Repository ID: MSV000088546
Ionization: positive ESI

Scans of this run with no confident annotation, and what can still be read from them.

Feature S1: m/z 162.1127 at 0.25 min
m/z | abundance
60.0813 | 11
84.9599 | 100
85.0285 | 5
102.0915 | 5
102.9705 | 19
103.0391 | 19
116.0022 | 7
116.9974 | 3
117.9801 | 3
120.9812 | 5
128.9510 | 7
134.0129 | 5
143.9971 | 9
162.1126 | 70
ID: Composition C7H16NO3+; not identified further. Much of the strong signal is not assigned to this ion.

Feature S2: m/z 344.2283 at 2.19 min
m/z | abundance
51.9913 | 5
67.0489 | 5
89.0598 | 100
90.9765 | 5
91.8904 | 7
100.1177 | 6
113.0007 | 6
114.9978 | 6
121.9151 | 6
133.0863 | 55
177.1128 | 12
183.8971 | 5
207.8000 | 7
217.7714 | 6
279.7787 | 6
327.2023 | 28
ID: [M+NH4]+ of C14H30O8; best candidate, uncertain: heptaethylene glycol, OCCOCCOCCOCCOCCOCCOCCO. Another ion of the same compound would help confirm this.
Fragment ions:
- 327.2023: C14H31O8+
- 177.1128: C8H17O4+
- 133.0863: C6H13O3+
- 89.0598: C4H9O2+

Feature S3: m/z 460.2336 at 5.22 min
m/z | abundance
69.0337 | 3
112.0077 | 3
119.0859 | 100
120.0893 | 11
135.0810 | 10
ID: Best ion formula, uncertain: C25H34NO7+.
Fragment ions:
- 135.0810: C9H11O+
- 119.0859: C9H11+

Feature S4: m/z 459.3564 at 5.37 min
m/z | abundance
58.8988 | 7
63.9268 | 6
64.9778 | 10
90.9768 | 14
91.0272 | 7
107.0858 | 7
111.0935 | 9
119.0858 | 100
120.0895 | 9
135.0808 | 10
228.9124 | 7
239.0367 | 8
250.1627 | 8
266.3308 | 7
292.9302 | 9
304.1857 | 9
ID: Fragments with one fitting formula: 135.0808 C9H11O+, 119.0858 C9H11+, 107.0858 C8H11+. No formula scored well. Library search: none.

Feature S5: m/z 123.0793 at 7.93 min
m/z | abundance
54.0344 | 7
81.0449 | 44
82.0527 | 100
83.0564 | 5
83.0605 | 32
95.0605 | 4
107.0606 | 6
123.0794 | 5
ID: Fragments with one fitting formula: 107.0606 C6H7N2+, 83.0605 C4H7N2+, 81.0449 C4H5N2+, 54.0344 C3H4N+. No formula scored well. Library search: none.

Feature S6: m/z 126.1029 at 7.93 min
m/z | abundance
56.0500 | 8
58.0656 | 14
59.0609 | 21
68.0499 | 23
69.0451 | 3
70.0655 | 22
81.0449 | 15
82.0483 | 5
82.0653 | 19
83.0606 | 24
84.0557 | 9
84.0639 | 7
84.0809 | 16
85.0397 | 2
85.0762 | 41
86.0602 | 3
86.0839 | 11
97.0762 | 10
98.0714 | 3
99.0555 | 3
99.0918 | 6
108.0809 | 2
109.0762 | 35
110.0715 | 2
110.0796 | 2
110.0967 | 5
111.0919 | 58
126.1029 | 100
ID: Composition C6H12N3+; not identified further.
Fragment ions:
- 126.1029: precursor
- 109.0762: C6H9N2+
- 99.0918: C5H11N2+
- 98.0714: C4H8N3+
- 97.0762: C5H9N2+
- 85.0762: C4H9N2+
- 84.0809: C5H10N+
- 84.0557: C3H6N3+
- 83.0606: C4H7N2+
- 82.0653: C5H8N+
- 81.0449: C4H5N2+
- 70.0655: C4H8N+
- 69.0451: C3H5N2+
- 68.0499: C4H6N+
- 59.0609: C2H7N2+
- 58.0656: C3H8N+
- 56.0500: C3H6N+
